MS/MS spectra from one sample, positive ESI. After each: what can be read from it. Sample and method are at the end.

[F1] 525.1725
149.057 136 C7H10NaO2+
157.079 29
159.111 27
227.056 26
245.065 29 C10H13O7+
301.092 28 C13H17O8+
305.097 50 C23H13O+
333.093 42 C15H18NaO7+
337.104 26 C18H18NaO5+
525.172 999 C26H30NaO10+ precursor
Which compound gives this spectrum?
Ion C26H30NaO10+, likely [M+Na]+ of C26H30O10; structure open. This ion alone may not settle the call. Confidence 0.81. Observed at 388 s.

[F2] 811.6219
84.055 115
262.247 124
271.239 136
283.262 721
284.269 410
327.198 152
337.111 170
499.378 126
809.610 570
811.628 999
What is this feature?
Small ions: 84.055 C3H6N3+. Observed at 655 s.

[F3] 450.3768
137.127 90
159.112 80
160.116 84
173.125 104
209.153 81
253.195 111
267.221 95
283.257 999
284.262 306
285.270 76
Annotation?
Tentative composition C24H52NO6+. Much of the strong signal is not assigned to this ion. Observed at 531 s.

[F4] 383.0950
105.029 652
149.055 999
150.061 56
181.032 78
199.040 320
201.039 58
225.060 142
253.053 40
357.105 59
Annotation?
Tentative formulas, best first: C11H20N4O9P+ (score 0.13, explains 88%). Observed at 13 s.

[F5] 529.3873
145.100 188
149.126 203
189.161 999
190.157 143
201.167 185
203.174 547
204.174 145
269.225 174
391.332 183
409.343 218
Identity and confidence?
Composition C33H53O5+; not identified further. Much of the strong signal is not assigned to this ion. Observed at 557 s.

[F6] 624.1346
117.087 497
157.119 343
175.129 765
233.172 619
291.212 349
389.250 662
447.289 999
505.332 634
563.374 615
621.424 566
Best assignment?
No confident match or formula. Observed at 665 s.

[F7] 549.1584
233.076 125
337.103 999 C18H18NaO5+
337.197 50
338.106 195
What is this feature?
Ion C24H30NaO13+, likely [M+Na]+ of C24H30O13; structure open. This ion alone may not settle the call. Confidence 0.75. Observed at 240 s.

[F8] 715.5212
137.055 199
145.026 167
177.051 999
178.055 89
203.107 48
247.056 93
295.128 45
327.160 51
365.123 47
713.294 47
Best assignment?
Tentative composition C36H75O13+. This ion alone may not settle the call. Much of the strong signal is not assigned to this ion. Observed at 367 s.

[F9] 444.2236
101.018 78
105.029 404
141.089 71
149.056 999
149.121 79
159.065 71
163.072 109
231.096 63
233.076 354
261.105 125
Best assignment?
Tentative composition C21H34NO9+. This scan alone may not settle the call. Much of the strong signal is not assigned to this ion. Observed at 318 s.

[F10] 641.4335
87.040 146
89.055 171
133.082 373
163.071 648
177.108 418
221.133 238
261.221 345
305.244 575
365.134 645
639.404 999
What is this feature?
No confident match or formula. Observed at 431 s.

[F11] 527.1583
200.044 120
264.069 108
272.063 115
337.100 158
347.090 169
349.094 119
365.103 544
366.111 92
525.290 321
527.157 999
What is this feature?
Tentative composition C18H32NaO16+. Observed at 19 s.

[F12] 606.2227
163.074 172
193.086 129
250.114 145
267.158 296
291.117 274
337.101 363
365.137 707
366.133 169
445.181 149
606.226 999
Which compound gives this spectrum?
Tentatively Lyoniresinol 9'-glucoside, COc1cc(C2c3c(cc(OC)c(O)c3OC)CC(CO)C2COC2OC(CO)C(O)C(O)C2O)cc(OC)c1O or a related isomer (C28H38O13, [M+Na]+). The selected precursor is its M+1 isotope peak. Confidence 0.52. Observed at 207 s.

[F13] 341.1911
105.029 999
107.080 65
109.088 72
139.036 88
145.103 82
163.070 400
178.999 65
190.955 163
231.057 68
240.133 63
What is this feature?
Not annotated. Observed at 369 s.

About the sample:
Organism: Homo sapiens
Acquired on: maXis
Study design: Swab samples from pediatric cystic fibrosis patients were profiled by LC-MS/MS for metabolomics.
Method: maXis LC-MS/MS
Clinical group: pediatric cystic fibrosis
Data set: Pediatric CF samples
Keywords: Cystic fibrosis, pediatric
